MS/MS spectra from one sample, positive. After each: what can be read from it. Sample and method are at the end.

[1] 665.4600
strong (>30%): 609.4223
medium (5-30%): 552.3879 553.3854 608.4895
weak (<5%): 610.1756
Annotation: Best ion formula, uncertain: C42H64O4P+. The selected precursor is its M+2 isotope peak. Retention 48.0 min.

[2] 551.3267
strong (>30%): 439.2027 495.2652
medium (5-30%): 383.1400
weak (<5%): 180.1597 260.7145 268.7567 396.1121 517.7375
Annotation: [M+H]+ of C34H47O4P; a weak lead is bis(2,4-ditert-butylphenyl) phenyl phosphate, CC(C)(C)c1ccc(OP(=O)(Oc2ccccc2)Oc2ccc(C(C)(C)C)cc2C(C)(C)C)c(C(C)(C)C)c1 or something close to it. Likely class: Organic phosphoric acids and derivatives. Retention 48.2 min.
Chance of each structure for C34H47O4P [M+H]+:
  bis(2,4-ditert-butylphenyl) phenyl phosphate, CC(C)(C)c1ccc(OP(=O)(Oc2ccccc2)Oc2ccc(C(C)(C)C)cc2C(C)(C)C)c(C(C)(C)C)c1 (33%)
  none of these (67%)
Peaks:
  495.2652 C30H40O4P+
  439.2027 C26H32O4P+
  383.1400 C22H24O4P+

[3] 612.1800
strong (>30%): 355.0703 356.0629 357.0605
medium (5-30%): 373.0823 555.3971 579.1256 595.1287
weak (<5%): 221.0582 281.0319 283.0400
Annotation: Reads as siloxane background ion. This scan alone may not settle the call. Retention 47.3 min.

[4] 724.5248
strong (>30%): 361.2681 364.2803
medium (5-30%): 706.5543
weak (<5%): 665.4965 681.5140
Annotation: Best ion formula, uncertain: C41H75NO7P+. This scan alone may not settle the call. Retention 47.5 min.

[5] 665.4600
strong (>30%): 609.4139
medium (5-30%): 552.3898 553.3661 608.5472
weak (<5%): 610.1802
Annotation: Best ion formula, uncertain: C42H64O4P+. The selected precursor is its M+2 isotope peak. Retention 47.0 min.

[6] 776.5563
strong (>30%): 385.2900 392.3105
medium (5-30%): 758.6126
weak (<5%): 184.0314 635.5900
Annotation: Best ion formula, uncertain: C45H79NO7P+. This scan alone may not settle the call. Retention 47.4 min.

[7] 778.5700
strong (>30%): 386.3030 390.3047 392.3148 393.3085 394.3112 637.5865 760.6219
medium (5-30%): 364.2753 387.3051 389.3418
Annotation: Best ion formula, uncertain: C45H81NO7P+. This scan alone may not settle the call. Retention 48.2 min.
Peaks:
  392.3148 C24H42NO3+
  389.3418 C26H45O2+
  387.3051 C29H39+
  386.3030 C25H40NO2+

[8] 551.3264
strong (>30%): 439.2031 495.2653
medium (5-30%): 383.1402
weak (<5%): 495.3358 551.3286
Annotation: [M+H]+ of C34H47O4P; a weak lead is bis(2,4-ditert-butylphenyl) phenyl phosphate, CC(C)(C)c1ccc(OP(=O)(Oc2ccccc2)Oc2ccc(C(C)(C)C)cc2C(C)(C)C)c(C(C)(C)C)c1 or something close to it. Retention 47.1 min.
Chance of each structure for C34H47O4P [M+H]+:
  bis(2,4-ditert-butylphenyl) phenyl phosphate, CC(C)(C)c1ccc(OP(=O)(Oc2ccccc2)Oc2ccc(C(C)(C)C)cc2C(C)(C)C)c(C(C)(C)C)c1 (34%)
  none of these (66%)
Peaks:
  551.3286 C34H48O4P+ precursor
  495.2653 C30H40O4P+
  439.2031 C26H32O4P+
  383.1402 C22H24O4P+

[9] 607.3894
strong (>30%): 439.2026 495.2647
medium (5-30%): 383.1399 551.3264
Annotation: C38H56O4P+; most likely C38H55O4P as [M+H]+. No structure assigned. Retention 47.0 min.
Chance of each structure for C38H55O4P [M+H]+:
  CC(C)(C)c1ccc(OP(=O)(Oc2ccc(C(C)(C)C)cc2C(C)(C)C)Oc2ccc(C(C)(C)C)cc2C(C)(C)C)cc1 (in silico) (16%)
  (2-tert-butylphenyl) bis(2,4-ditert-butylphenyl) phosphate, CC(C)(C)c1ccc(OP(=O)(Oc2ccccc2C(C)(C)C)Oc2ccc(C(C)(C)C)cc2C(C)(C)C)c(C(C)(C)C)c1 (4%)
  none of these (80%)
Peaks:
  551.3264 C34H48O4P+
  495.2647 C30H40O4P+
  439.2026 C26H32O4P+
  383.1399 C22H24O4P+

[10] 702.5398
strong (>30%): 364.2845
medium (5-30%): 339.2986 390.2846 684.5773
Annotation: Best ion formula, uncertain: C39H77NO7P+. This scan alone may not settle the call. Retention 47.8 min.
Peaks:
  364.2845 C22H38NO3+

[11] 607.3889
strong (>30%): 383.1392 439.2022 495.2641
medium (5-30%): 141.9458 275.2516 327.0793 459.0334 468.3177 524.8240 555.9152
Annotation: C38H56O4P+; most likely C38H55O4P as [M+H]+. No structure assigned. Retention 48.1 min.
Chance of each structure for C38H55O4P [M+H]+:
  CC(C)(C)c1ccc(OP(=O)(Oc2ccc(C(C)(C)C)cc2C(C)(C)C)Oc2ccc(C(C)(C)C)cc2C(C)(C)C)cc1 (in silico) (16%)
  (2-tert-butylphenyl) bis(2,4-ditert-butylphenyl) phosphate, CC(C)(C)c1ccc(OP(=O)(Oc2ccccc2C(C)(C)C)Oc2ccc(C(C)(C)C)cc2C(C)(C)C)c(C(C)(C)C)c1 (4%)
  none of these (80%)
Peaks:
  495.2641 C30H40O4P+
  439.2022 C26H32O4P+
  383.1392 C22H24O4P+

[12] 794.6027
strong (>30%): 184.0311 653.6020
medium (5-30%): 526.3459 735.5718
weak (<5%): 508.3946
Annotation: A weak lead: PC 38:3, C46H86NO8P, [M+H-H2O]+. Retention 47.8 min.

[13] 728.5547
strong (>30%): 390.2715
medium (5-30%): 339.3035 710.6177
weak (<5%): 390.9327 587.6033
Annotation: Best ion formula, uncertain: C41H79NO7P+. This scan alone may not settle the call. Retention 47.9 min.

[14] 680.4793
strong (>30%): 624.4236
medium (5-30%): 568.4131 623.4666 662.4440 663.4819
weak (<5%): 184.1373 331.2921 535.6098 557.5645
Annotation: Best ion formula, uncertain: C42H67NO4P+. This ion alone may not settle the call. Retention 46.9 min.

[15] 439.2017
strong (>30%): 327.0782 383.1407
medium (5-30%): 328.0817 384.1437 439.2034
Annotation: C26H32O4P+; most likely C26H31O4P as [M+H]+. No structure assigned. Retention 47.4 min.
Chance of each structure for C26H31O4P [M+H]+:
  bis(4-tert-butylphenyl) phenyl phosphate, CC(C)(C)c1ccc(OP(=O)(Oc2ccccc2)Oc2ccc(C(C)(C)C)cc2)cc1 (30%)
  bis(2-tert-butylphenyl) phenyl phosphate, CC(C)(C)c1ccccc1OP(=O)(Oc1ccccc1)Oc1ccccc1C(C)(C)C (12%)
  (2,4-ditert-butylphenyl) diphenyl phosphate, CC(C)(C)c1ccc(OP(=O)(Oc2ccccc2)Oc2ccccc2)c(C(C)(C)C)c1 (3%)
  none of these (55%)
Peaks:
  439.2034 C26H32O4P+ precursor
  383.1407 C22H24O4P+
  327.0782 C18H16O4P+

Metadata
Organism: Homo sapiens
Instrument: LTQ Orbitrap Velos
Preparation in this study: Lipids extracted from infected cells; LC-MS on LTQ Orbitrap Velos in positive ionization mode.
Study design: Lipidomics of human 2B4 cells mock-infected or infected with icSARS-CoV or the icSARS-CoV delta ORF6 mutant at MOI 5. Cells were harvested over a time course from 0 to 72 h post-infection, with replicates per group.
Material: cells
Method: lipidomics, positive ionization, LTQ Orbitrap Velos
Treatment: icSARS-CoV delta ORF6 mutant infection
Strain: 2B4
Time: 36 h post-infection
Dose: MOI 5
Study: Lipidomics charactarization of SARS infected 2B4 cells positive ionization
Tags: proteomics
